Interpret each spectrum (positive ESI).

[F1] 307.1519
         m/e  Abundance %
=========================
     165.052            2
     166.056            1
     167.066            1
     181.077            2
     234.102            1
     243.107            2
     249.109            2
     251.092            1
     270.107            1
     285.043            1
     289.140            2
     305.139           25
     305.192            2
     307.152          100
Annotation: Ion formula probably C15H24NaO5+. A better scan would help confirm this. It comes off at 2.8 min.

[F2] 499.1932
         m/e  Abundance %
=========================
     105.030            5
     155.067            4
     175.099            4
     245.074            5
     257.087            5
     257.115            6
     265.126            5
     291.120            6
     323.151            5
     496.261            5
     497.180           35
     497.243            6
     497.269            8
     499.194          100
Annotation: Ion formula probably C25H32NaO9+. This ion alone may not settle the call. It comes off at 2.8 min.

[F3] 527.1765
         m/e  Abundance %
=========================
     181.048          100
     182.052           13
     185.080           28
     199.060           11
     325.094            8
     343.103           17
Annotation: Tentatively COc1cc(C(=O)OCC2OC(Oc3cc(OC)c(OC)c(OC)c3)C(O)C(O)C2O)cc(OC)c1O or a related isomer (C24H30O13, [M+H]+). (p = 0.53). It comes off at 2.9 min.
Peak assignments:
- 181.048: C9H9O4+
- 185.080: C9H13O4+
- 199.060: C9H11O5+
- 325.094: C15H17O8+
- 343.103: C15H19O9+
Possible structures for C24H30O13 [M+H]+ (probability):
- COc1cc(C(=O)OCC2OC(Oc3cc(OC)c(OC)c(OC)c3)C(O)C(O)C2O)cc(OC)c1O, p=0.12
- COc1cc(OC)c(OC2OC(COC(=O)c3cc(OC)c(O)c(OC)c3)C(O)C(O)C2O)c(OC)c1 (in silico), p=0.04
- none of these, p=0.84

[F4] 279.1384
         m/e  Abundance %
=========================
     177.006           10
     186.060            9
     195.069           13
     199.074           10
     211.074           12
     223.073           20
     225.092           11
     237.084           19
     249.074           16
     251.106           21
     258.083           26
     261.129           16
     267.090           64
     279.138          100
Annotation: Likely formula C19H18O2 ([M+H]+, ion C19H19O2+). It comes off at 2.9 min.

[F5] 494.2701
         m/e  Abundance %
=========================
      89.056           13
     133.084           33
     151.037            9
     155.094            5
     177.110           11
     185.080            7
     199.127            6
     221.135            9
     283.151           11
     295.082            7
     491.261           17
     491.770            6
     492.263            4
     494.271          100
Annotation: Ion formula probably C26H40NO8+. This ion alone may not settle the call. (p = 0.53). It comes off at 2.9 min.
Peak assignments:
- 133.084: C6H13O3+
- 151.037: C8H7O3+
- 177.110: C8H17O4+
- 185.080: C9H13O4+
- 221.135: C10H21O5+
- 283.151: C15H23O5+
- 295.082: C14H15O7+
- 494.271: precursor

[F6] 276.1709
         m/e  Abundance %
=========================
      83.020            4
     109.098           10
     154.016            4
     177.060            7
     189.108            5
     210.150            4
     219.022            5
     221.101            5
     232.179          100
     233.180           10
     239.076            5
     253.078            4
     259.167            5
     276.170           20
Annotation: Composition C15H22N3O2+; not identified further. A better scan would help confirm this. (p = 0.93). It comes off at 2.9 min.
Peak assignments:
- 232.179: C14H22N3+ loss of CO2
- 276.170: precursor
Possible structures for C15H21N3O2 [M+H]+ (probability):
- CCCCCc1cccn1C(Cc1cnc[nH]1)C(=O)O (in silico), p=0.10
- none of these, p=0.90

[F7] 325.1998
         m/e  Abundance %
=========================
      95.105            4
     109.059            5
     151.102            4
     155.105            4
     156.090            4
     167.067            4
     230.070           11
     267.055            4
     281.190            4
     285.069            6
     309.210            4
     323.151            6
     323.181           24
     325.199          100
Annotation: Ion formula probably C16H30NaO5+. A better scan would help confirm this. It comes off at 2.9 min.

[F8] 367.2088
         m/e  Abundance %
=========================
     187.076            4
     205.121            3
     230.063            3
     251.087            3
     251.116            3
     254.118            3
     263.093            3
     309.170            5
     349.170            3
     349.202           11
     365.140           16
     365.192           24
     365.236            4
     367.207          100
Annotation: Ion formula probably C20H31O6+. A better scan would help confirm this. It comes off at 2.9 min.

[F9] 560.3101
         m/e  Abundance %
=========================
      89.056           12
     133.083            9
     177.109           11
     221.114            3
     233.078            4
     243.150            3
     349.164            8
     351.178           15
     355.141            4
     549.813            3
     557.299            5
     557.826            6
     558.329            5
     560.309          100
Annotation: Ion formula probably C27H46NO11+. A better scan would help confirm this. It comes off at 3.0 min.

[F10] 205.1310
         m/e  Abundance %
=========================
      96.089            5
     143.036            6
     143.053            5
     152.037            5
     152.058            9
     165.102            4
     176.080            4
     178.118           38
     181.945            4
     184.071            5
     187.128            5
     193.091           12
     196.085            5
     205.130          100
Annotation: Composition C10H18N2NaO+; not identified further. A better scan would help confirm this. It comes off at 3.0 min.

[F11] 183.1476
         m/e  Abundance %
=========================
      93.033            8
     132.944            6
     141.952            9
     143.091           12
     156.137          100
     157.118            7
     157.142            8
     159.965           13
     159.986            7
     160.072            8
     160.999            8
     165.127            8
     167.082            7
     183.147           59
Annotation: Likely formula C10H18N2O ([M+H]+, ion C10H19N2O+). (p = 0.76). It comes off at 3.0 min.
Peak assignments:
- 93.033: C6H5O+ loss of C4H14N2
- 156.137: C9H18NO+ loss of HCN
- 183.147: precursor

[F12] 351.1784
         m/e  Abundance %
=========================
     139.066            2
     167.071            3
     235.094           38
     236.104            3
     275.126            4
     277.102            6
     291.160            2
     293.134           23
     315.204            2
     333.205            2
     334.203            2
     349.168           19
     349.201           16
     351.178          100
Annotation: Ion formula probably C17H28NaO6+. The call may need more than this one scan. (p = 0.60). It comes off at 3.0 min.
Peak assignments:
- 167.071: C9H11O3+
- 235.094: C11H16NaO4+
- 277.102: C13H18NaO5+ loss of C4H10O
- 291.160: C17H23O4+ loss of H5NaO2
- 351.178: precursor

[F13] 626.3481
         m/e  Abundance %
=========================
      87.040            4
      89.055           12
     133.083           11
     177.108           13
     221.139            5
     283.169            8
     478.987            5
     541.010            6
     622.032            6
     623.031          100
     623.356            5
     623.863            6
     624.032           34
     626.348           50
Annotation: Ion formula probably C32H52NO11+. A better scan would help confirm this. Much of the strong signal is not assigned to this ion. It comes off at 3.0 min.

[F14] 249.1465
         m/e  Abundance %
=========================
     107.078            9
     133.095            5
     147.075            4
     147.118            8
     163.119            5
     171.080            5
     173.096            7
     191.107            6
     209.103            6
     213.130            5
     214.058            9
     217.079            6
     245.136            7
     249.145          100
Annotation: Ion formula probably C13H22NaO3+. This ion alone may not settle the call. It comes off at 3.0 min.

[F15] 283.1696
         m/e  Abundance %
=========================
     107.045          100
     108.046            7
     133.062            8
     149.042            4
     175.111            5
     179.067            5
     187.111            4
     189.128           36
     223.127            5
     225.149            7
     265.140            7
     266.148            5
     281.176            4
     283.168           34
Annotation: Ion formula probably C19H23O2+. Much of the strong signal is not assigned to this ion. It comes off at 3.0 min.

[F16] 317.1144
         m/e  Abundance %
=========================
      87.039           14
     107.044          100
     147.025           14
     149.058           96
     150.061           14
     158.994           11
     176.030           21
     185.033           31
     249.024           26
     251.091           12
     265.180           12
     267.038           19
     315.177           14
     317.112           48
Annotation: Ion formula probably C19H18NaO3+. This ion alone may not settle the call. Much of the strong signal is not assigned to this ion. It comes off at 3.0 min.

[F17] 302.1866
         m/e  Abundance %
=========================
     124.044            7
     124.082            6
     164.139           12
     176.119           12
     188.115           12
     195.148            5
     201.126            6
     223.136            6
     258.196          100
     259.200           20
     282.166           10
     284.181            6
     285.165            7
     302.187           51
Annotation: Neutral losses: CO2 to 258.196. Candidate ion formulas, none certain: C17H24N3O2+ (score 0.46, explains 60%); C15H29NO3P+ (score 0.24, explains 45%). It comes off at 3.1 min.

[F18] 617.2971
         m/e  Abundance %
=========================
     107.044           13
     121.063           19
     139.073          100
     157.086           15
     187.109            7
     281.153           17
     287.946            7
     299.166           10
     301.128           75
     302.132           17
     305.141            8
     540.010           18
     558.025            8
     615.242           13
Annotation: Ion formula probably C33H45O11+. It comes off at 3.1 min.

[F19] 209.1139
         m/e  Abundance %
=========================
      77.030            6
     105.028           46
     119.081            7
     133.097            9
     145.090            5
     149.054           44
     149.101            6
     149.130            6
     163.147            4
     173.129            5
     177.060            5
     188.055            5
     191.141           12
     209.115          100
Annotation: Ion formula probably C10H18NaO3+. A better scan would help confirm this. It comes off at 3.1 min.

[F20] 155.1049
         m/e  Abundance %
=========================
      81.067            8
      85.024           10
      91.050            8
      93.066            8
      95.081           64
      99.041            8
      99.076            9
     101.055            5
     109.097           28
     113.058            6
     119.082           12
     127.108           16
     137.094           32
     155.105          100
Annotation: Ion formula probably C9H15O2+. A better scan would help confirm this. It comes off at 3.1 min.

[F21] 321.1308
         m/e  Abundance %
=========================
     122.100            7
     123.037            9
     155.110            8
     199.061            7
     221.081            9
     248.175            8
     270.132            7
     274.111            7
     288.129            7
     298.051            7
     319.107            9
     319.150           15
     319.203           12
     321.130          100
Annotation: Ion formula probably C12H21N2O8+. The call may need more than this one scan. It comes off at 3.1 min.

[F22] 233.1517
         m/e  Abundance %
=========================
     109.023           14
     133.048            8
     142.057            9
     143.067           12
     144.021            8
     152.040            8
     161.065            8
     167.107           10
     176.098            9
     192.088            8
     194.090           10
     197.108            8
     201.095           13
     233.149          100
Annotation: Composition C13H22NaO2+; not identified further. This ion alone may not settle the call. It comes off at 3.1 min.

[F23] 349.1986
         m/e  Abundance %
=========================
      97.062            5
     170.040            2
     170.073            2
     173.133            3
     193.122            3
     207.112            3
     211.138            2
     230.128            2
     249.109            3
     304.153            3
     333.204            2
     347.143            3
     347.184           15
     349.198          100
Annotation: Composition C20H29O5+; not identified further. A better scan would help confirm this. It comes off at 3.1 min.

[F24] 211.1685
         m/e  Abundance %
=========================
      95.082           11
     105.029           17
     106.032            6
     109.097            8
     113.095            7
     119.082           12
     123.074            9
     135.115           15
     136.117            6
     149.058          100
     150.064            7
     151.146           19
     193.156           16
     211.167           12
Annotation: Ion formula probably C13H23O2+. Much of the strong signal is not assigned to this ion. It comes off at 3.1 min.

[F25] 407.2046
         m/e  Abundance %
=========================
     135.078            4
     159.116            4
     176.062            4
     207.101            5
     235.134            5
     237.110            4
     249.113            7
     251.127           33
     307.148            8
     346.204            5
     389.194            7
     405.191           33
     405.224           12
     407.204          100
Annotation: Ion formula probably C22H31O7+. A better scan would help confirm this. It comes off at 3.1 min.

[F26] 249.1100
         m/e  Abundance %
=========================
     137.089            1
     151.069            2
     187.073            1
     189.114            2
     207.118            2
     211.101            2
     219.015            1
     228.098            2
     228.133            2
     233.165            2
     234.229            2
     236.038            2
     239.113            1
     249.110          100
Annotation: Composition C12H18NaO4+; not identified further. This ion alone may not settle the call. It comes off at 3.1 min.

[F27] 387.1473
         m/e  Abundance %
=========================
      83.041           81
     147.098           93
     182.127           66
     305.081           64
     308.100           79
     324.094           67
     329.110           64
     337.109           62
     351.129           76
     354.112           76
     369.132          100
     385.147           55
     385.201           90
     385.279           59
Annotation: Ion formula probably C21H23O7+. A better scan would help confirm this. Much of the strong signal is not assigned to this ion. It comes off at 3.2 min.

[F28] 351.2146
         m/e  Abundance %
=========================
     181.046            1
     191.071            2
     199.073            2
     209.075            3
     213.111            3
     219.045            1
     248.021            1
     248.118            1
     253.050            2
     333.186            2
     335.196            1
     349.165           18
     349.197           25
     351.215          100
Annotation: Ion formula probably C20H31O5+. A better scan would help confirm this. It comes off at 3.2 min.

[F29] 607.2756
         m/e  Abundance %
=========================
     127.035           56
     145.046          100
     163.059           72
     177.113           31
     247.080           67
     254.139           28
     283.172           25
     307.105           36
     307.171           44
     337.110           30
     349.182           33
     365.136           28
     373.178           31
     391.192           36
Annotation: Likely formula C31H42O12 ([M+H]+, ion C31H43O12+). A better scan would help confirm this. (p = 0.89). It comes off at 3.2 min.
Peak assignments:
- 163.059: C6H11O5+
- 177.113: C8H17O4+
- 247.080: C10H15O7+
- 283.172: C12H27O7+
- 337.110: C13H21O10+
- 391.192: C18H31O9+

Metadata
Source: Homo sapiens
Acquired on: maXis
Material: skin
Clinical group: healthy
Project: DrugMetabolism
Accession: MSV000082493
